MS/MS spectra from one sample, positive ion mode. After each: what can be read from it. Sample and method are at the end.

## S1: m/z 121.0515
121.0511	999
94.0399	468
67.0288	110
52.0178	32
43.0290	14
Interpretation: [M+H]+ of C5H4N4, probably Purine, c1ncc2nc[nH]c2n1. Elutes at 27.0 min.
Possible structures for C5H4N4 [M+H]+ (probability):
- 86% Purine, c1ncc2nc[nH]c2n1
- 14% other
Assigned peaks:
- m/z 52.0178 C3H2N+ loss of C2H3N3
- m/z 67.0288 C3H3N2+ loss of C2H2N2
- m/z 94.0399 C4H4N3+ loss of HCN
- m/z 121.0511 C5H5N4+ (precursor)

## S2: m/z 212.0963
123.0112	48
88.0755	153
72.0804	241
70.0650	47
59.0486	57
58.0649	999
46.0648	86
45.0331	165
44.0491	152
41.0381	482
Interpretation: [M]+ of C7H18NO4S, probably C[N+](C)(CCO)CCCS(=O)(=O)[O-]. Class: Organic sulfonic acids and derivatives. Elutes at 21.5 min.
Possible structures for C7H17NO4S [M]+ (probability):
- 81% C[N+](C)(CCO)CCCS(=O)(=O)[O-]
- 19% other
Assigned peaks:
- m/z 41.0381 C3H5+ loss of C4H13NO4S
- m/z 44.0491 C2H6N+ loss of C5H12O4S
- m/z 45.0331 C2H5O+ loss of C5H13NO3S
- m/z 46.0648 C2H8N+ loss of C5H10O4S
- m/z 58.0649 C3H8N+ dimethyliminium
- m/z 59.0486 C3H7O+ loss of C4H11NO3S
- m/z 70.0650 C4H8N+ loss of C3H10O4S
- m/z 72.0804 C4H10N+ loss of C3H8O4S
- m/z 88.0755 C4H10NO+ loss of C3H8O3S
- m/z 123.0112 C3H7O3S+ loss of C4H11NO

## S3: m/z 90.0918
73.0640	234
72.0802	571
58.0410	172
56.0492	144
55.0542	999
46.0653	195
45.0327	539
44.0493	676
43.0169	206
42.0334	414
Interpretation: [M+H]+ of C4H11NO; best candidate, uncertain: Dimethylethanolamine, CN(C)CCO. Elutes at 21.3 min.
Possible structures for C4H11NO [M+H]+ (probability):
- 57% Dimethylethanolamine, CN(C)CCO
- 15% 3-aminobutan-2-ol, CC(N)C(C)O
- 28% other
Assigned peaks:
- m/z 42.0334 C2H4N+ loss of C2H8O
- m/z 43.0169 C2H3O+ loss of C2H9N
- m/z 44.0493 C2H6N+ loss of C2H6O
- m/z 45.0327 C2H5O+ loss of C2H7N
- m/z 46.0653 C2H8N+ loss of C2H4O
- m/z 55.0542 C4H7+ loss of H2O + NH3
- m/z 56.0492 C3H6N+ loss of CH6O
- m/z 72.0802 C4H10N+ loss of H2O
- m/z 73.0640 C4H9O+ loss of NH3

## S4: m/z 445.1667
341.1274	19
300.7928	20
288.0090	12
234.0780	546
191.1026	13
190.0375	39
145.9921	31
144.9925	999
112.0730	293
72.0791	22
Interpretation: Ion formula probably C14H34N2NaO8S2+. Elutes at 28.5 min.
Assigned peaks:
- m/z 112.0730 C4H11NNaO+

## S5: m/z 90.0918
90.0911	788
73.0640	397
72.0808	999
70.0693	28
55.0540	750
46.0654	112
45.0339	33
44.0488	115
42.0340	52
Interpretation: [M+H]+ of C4H11NO; best candidate, uncertain: Dimethylethanolamine, CN(C)CCO. Elutes at 27.1 min.
Possible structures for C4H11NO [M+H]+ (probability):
- 54% Dimethylethanolamine, CN(C)CCO
- 15% 3-aminobutan-2-ol, CC(N)C(C)O
- 31% other
Assigned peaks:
- m/z 42.0340 C2H4N+ loss of C2H8O
- m/z 44.0488 C2H6N+ loss of C2H6O
- m/z 46.0654 C2H8N+ loss of C2H4O
- m/z 55.0540 C4H7+ loss of H2O + NH3
- m/z 72.0808 C4H10N+ loss of H2O
- m/z 73.0640 C4H9O+ loss of NH3
- m/z 90.0911 C4H12NO+ (precursor)

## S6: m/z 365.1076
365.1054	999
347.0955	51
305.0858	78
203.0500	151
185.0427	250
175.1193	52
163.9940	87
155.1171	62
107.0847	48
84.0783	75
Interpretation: Ion C12H22NaO11+, likely [M+Na]+ of C12H22O11; structure open. Elutes at 18.5 min.

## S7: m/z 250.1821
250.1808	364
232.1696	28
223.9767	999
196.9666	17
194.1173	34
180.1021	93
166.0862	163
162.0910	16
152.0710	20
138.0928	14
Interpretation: Ion formula probably C15H24NO2+. Some main peaks are unassigned, so the spectrum may be mixed. Elutes at 29.2 min.

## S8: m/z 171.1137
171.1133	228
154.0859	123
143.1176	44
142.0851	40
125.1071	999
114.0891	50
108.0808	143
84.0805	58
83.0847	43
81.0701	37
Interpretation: Ion C8H15N2O2+, likely [M+H]+ of C8H14N2O2; structure open. Class: Carboxylic acids and derivatives. Elutes at 21.4 min.
Assigned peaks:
- m/z 83.0847 C6H11+ loss of C2H4N2O2
- m/z 84.0805 C5H10N+ loss of C3H5NO2
- m/z 108.0808 C7H10N+ loss of CH5NO2
- m/z 125.1071 C7H13N2+ loss of CH2O2
- m/z 143.1176 C7H15N2O+ loss of CO
- m/z 154.0859 C8H12NO2+ loss of NH3
- m/z 171.1133 C8H15N2O2+ (precursor)

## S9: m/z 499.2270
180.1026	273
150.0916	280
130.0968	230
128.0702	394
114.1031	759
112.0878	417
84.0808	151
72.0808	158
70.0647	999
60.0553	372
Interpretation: Ion formula probably C18H35N4O12+. Elutes at 21.0 min.
Possible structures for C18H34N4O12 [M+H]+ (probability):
- 17% NC(N)=NCCCC(NCC1(O)OCC(O)C(OC2OC(CO)C(O)C(O)C2O)C1O)C(=O)O
- 4% N2-Maltulosylarginine, N=C(N)NCCCC(NCC1(O)OCC(OC2OC(CO)C(O)C(O)C2O)C(O)C1O)C(=O)O
- 79% other
Assigned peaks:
- m/z 70.0647 C4H8N+
- m/z 72.0808 C4H10N+
- m/z 84.0808 C5H10N+
- m/z 114.1031 C5H12N3+
- m/z 128.0702 C6H10NO2+
- m/z 130.0968 C5H12N3O+
- m/z 150.0916 C9H12NO+
- m/z 180.1026 C10H14NO2+

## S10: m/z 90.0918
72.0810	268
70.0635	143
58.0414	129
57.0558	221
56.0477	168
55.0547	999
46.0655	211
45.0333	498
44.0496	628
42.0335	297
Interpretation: [M+H]+ of C4H11NO; best candidate, uncertain: Dimethylethanolamine, CN(C)CCO. Elutes at 26.5 min.
Possible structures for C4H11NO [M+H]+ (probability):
- 57% Dimethylethanolamine, CN(C)CCO
- 15% 3-aminobutan-2-ol, CC(N)C(C)O
- 28% other
Assigned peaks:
- m/z 42.0335 C2H4N+ loss of C2H8O
- m/z 44.0496 C2H6N+ loss of C2H6O
- m/z 45.0333 C2H5O+ loss of C2H7N
- m/z 46.0655 C2H8N+ loss of C2H4O
- m/z 55.0547 C4H7+ loss of H2O + NH3
- m/z 72.0810 C4H10N+ loss of H2O

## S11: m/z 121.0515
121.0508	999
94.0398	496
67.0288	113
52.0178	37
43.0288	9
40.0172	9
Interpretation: [M+H]+ of C5H4N4, probably Purine, c1ncc2nc[nH]c2n1. Elutes at 26.1 min.
Possible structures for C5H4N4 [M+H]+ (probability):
- 86% Purine, c1ncc2nc[nH]c2n1
- 14% other
Assigned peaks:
- m/z 52.0178 C3H2N+ loss of C2H3N3
- m/z 67.0288 C3H3N2+ loss of C2H2N2
- m/z 94.0398 C4H4N3+ loss of HCN
- m/z 121.0508 C5H5N4+ (precursor)

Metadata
Source: Mus musculus
Instrument: Agilent 6545 series quadrupole
Sample: time: day 8; strain: C57BL/6; mouse group: C; material: feces
Title: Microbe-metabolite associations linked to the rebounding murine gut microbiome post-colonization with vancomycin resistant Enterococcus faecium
